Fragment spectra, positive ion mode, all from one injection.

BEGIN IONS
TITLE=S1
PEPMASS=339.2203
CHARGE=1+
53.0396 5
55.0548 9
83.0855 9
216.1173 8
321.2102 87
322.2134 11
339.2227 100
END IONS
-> Losses from the precursor: H2O to 321.2102. Tentative formulas, best first: C17H31N4OS+ 0.55. The first would be C17H30N4OS as [M+H]+. If C17H31N4OS+: assigned ions: 321.2102 C17H29N4S+, 216.1173 C9H18N3OS+, 83.0855 C6H11+, 55.0548 C4H7+, 53.0396 C4H5+. Eluted at 7.0 min.

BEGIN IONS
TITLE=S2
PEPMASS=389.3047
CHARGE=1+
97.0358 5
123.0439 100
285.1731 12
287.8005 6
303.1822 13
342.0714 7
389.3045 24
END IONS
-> Tentative composition C25H41O3+. Confidence 0.73. Eluted at 7.5 min.
Annotated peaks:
  389.3045 C25H41O3+ precursor
  123.0439 C7H7O2+

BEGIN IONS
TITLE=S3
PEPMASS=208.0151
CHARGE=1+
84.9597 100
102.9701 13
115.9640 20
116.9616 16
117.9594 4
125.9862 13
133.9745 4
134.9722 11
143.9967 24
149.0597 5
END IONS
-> Reads as inorganic or metal-containing ion. Confidence 0.80. Eluted at 12.0 min.

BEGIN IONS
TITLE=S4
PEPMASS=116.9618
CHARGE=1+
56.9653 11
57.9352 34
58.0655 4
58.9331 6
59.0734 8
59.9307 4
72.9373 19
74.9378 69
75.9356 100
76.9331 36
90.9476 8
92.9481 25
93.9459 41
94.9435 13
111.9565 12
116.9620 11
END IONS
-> Reads as inorganic or metal-containing ion. Confidence 0.80. Eluted at 12.1 min.

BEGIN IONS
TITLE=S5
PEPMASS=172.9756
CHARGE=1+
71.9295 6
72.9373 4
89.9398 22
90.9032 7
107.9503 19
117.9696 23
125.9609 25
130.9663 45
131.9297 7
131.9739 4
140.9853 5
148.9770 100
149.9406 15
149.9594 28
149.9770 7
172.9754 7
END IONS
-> Reads as inorganic or metal-containing ion. Confidence 0.80. Eluted at 12.1 min.

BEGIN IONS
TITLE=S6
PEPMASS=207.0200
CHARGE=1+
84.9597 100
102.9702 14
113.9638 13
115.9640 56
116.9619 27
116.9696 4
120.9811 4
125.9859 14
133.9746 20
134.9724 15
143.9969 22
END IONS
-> Reads as inorganic or metal-containing ion. Confidence 0.80. Eluted at 12.1 min.

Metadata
Sample origin: Rattus
MS platform: Q Exactive
Preparation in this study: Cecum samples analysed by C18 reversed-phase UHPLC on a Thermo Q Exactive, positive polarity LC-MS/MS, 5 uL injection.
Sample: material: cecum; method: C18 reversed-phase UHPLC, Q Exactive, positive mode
Dataset: SEED - Rat Cecum
